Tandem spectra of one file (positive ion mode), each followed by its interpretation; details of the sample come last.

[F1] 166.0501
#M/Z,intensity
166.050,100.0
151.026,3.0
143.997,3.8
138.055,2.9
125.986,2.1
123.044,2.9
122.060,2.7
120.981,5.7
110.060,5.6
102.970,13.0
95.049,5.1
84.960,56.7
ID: Probably not a sample metabolite as such: calcium adduct ion, CaC2H12N3O3+. Estimated probability 0.59. tR 257 s.

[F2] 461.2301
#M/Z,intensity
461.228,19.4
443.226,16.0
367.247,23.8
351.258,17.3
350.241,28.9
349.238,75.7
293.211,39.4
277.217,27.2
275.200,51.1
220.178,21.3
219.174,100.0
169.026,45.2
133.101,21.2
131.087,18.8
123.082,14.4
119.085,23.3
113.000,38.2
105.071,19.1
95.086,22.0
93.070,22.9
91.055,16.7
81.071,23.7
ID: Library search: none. Formula: undetermined. Small ions: 133.101 C10H13+, 119.085 C9H11+, 95.086 C7H11+, 93.070 C7H9+, 81.071 C6H9+. tR 258 s.

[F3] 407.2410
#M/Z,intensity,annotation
407.240,100.0,C21H36NaO6+ precursor
377.133,0.6,
350.322,0.5,
309.170,0.5,C17H25O5+
295.155,0.8,C16H23O5+
216.073,0.8,
215.068,11.9,
214.033,0.5,
204.141,0.9,
185.057,3.8,
184.050,5.2,
169.028,2.6,
161.946,0.5,
113.000,0.6,
ID: Tentative composition C21H36NaO6+. A better scan would help confirm this. Estimated probability 0.78. tR 257 s.

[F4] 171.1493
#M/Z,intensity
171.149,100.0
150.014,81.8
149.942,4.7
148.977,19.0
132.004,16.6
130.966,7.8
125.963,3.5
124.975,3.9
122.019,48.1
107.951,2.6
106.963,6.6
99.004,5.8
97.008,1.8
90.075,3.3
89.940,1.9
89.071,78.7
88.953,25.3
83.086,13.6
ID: Tentative composition C9H19N2O+. The call may need more than this one scan. tR 259 s.

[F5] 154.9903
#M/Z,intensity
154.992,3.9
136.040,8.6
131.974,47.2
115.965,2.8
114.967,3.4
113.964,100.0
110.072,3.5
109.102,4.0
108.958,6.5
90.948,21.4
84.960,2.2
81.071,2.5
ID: Reads as inorganic or metal-containing ion. Estimated probability 0.80. tR 254 s.

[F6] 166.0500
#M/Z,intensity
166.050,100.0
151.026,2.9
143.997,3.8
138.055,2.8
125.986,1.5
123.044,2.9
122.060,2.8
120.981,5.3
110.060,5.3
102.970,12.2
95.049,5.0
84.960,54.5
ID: Probably not a sample metabolite as such: calcium adduct ion, CaC2H12N3O3+. Estimated probability 0.59. tR 263 s.

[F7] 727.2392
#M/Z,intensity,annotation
563.189,5.9,C31H31O10+
417.154,7.4,C22H25O8+
400.149,5.4,
399.144,20.5,C22H23O7+
384.129,4.0,
368.122,6.7,
367.117,13.7,C21H19O6+
339.124,9.1,C20H19O5+
307.095,4.8,C19H15O4+
279.105,3.9,
246.085,12.7,
245.081,99.6,C14H13O4+
245.057,5.2,
233.084,3.4,
217.089,4.0,
181.049,9.8,C9H9O4+
167.070,17.8,C9H11O3+
148.047,9.5,
147.044,100.0,C9H7O2+
119.049,10.3,C8H7O+
107.049,4.5,C7H7O+
91.055,3.7,
ID: C40H39O13+; most likely C40H38O13 as [M+H]+. No structure assigned. Estimated probability 0.74. tR 262 s.
Structure candidates for C40H38O13 [M+H]+, most likely first: COc1cc(C2OC(c3cc(OC)c(O)c(OC)c3)C(COC(=O)C=Cc3ccc(O)cc3)C2COC(=O)C=Cc2ccc(O)cc2)cc(C=O)c1O (0.10) | other (0.90)

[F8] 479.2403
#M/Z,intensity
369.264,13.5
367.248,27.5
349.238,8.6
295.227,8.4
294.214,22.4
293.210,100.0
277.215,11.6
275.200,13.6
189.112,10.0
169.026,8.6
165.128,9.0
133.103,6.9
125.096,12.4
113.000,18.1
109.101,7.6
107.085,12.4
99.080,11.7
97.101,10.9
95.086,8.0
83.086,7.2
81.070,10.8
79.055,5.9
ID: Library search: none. Candidate ion formulas, none certain: C22H40O9P+, score 0.76. The first would be C22H39O9P as [M+H]+. Under C22H40O9P+: assigned ions: 369.264 C21H37O5+, 367.248 C21H35O5+, 349.238 C21H33O4+, 295.227 C18H31O3+, 293.210 C18H29O3+, 277.215 C18H29O2+, 275.200 C18H27O2+, 189.112 C9H17O4+, 169.026 C4H10O5P+, 165.128 C11H17O+, 125.096 C8H13O+, 113.000 CH6O4P+, 109.101 C8H13+, 107.085 C8H11+, 99.080 C6H11O+, 97.101 C7H13+, 95.086 C7H11+, 83.086 C6H11+, 81.070 C6H9+, 79.055 C6H7+. tR 255 s.

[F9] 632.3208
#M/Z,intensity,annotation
555.147,7.0,
486.283,11.9,
485.267,49.3,
467.269,8.0,C22H43O8S+
382.248,8.1,
307.232,8.9,
306.078,7.4,C15H16NO4S+
277.219,9.9,C15H33O2S+
256.094,9.5,
231.046,8.4,C4H11N2O9+
199.073,7.9,
194.037,6.9,C8H8N3OS+
181.063,22.7,
179.051,36.8,C8H9N3S+•
177.035,34.7,C8H7N3S+•
162.024,27.2,C8H6N2S+•
147.046,6.9,
145.061,100.0,C5H9N2O3+
130.051,19.7,
109.102,11.7,
99.056,10.1,C4H7N2O+
76.022,11.5,C2H6NS+
ID: Tentative composition C29H50N3O10S+. A better scan would help confirm this. Estimated probability 0.75. tR 256 s.

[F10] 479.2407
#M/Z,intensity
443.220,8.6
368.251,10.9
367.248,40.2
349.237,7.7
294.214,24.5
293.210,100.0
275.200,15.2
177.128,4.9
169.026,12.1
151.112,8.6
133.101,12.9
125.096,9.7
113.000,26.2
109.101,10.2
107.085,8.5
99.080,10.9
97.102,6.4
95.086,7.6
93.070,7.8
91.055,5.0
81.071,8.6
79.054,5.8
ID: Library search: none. Formula: undetermined. Small ions: 151.112 C10H15O+, 133.101 C10H13+, 125.096 C8H13O+, 109.101 C8H13+, 107.085 C8H11+, 99.080 C6H11O+, 95.086 C7H11+, 93.070 C7H9+, 79.054 C6H7+. tR 261 s.

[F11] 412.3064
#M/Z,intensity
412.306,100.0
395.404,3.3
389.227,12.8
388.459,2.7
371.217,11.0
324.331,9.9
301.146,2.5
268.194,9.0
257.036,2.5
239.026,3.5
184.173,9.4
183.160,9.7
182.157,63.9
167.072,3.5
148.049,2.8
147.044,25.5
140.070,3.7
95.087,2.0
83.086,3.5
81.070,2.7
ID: Tentative composition C23H42NO5+. A better scan would help confirm this. tR 262 s.

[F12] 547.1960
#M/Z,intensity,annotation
384.152,3.9,
383.149,12.3,C22H23O6+
368.126,2.1,
352.127,3.7,
351.123,7.6,C21H19O5+
337.106,2.2,
336.099,2.2,
323.127,2.9,
291.101,3.0,
263.106,2.2,
148.047,10.5,
147.044,100.0,C9H7O2+
119.049,10.4,C8H7O+
91.054,3.5,
ID: C31H31O9+; most likely C31H30O9 as [M+H]+. No structure assigned. Estimated probability 0.74. tR 256 s.

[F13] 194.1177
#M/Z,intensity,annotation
194.117,96.7,C11H16NO2+ precursor
178.050,100.0,
166.050,6.5,
162.063,2.3,
161.060,6.6,
150.055,71.0,C8H8NO2+
140.070,7.3,C7H10NO2+
139.063,4.4,
137.047,2.7,
136.047,5.4,
135.044,50.9,C8H7O2+
133.065,3.9,
131.974,7.3,
123.044,4.0,
122.060,6.5,C7H8NO+
113.964,14.0,
110.060,3.3,
107.049,4.7,C7H7O+
105.070,3.7,
95.049,4.9,C6H7O+
93.070,2.1,
81.070,2.6,
ID: The ion is C11H16NO2+. Estimated probability 0.97. tR 262 s.

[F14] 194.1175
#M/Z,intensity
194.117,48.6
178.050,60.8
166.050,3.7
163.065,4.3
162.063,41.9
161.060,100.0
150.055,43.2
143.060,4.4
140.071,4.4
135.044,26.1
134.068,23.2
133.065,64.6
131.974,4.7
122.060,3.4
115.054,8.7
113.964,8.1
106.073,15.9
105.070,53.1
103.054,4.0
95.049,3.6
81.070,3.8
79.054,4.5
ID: The ion is C11H16NO2+. Some main peaks are unassigned, so the spectrum may be mixed. tR 256 s.

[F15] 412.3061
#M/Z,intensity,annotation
412.306,100.0,C23H42NO5+ precursor
394.301,2.3,
366.306,2.2,
324.330,2.5,
301.144,1.8,
293.216,1.4,
270.208,1.9,
269.194,8.0,
268.190,55.7,C15H26NO3+
239.025,2.1,
212.166,1.5,
202.111,1.3,
183.159,1.9,
182.157,23.8,
179.072,2.0,
154.123,1.3,
147.046,6.0,
112.076,1.5,
107.086,1.6,
97.066,1.3,
83.086,1.3,
81.071,2.4,C6H9+
ID: Tentative composition C23H42NO5+. A better scan would help confirm this. Estimated probability 0.81. tR 256 s.

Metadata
Organism: Zea mays
Instrument: Q-Exactive
Preparation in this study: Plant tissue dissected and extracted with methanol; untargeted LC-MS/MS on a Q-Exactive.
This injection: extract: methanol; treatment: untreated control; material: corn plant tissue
Project: Corn-Bacillus Interaction V
Tags: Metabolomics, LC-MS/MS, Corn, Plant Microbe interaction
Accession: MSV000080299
